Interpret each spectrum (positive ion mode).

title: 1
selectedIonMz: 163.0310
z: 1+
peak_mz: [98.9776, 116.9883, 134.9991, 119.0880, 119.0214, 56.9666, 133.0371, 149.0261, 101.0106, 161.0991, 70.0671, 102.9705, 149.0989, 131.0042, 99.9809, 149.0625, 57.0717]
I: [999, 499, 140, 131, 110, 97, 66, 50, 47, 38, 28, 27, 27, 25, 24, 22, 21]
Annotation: Losses from the precursor: C2H4 to 134.9991, C2H6O to 116.9883. No confident formula. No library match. Observed at 14.2 min.

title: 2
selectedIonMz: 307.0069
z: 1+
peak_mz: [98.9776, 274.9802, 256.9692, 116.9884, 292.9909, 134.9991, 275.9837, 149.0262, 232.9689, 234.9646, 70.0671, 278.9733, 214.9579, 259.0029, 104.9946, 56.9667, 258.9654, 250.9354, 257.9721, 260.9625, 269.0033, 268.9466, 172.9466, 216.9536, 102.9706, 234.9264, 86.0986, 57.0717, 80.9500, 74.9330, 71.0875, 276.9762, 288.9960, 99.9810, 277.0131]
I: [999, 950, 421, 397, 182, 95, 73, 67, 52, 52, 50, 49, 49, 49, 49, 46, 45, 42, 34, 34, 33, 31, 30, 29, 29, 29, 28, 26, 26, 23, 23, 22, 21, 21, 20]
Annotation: Likely inorganic or metal-containing ion. Confidence 0.65. Observed at 20.5 min.

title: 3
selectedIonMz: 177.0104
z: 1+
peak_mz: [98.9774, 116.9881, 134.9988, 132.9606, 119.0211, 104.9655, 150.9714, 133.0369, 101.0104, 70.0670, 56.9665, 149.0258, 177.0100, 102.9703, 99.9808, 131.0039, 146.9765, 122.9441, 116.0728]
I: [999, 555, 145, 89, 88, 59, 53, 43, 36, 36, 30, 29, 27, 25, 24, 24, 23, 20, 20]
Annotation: Losses from the precursor: C2H2O to 134.9988, C2H4O2 to 116.9881. No confident formula. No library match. Observed at 20.9 min.

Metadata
Instrument: Q Exactive
Preparation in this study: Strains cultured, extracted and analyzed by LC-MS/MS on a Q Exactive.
Run type: pooled QC
Project: Tiny Earth JGI strains Batch 1
Keywords: Tiny Earth, JGI, Antibiotic Discovery
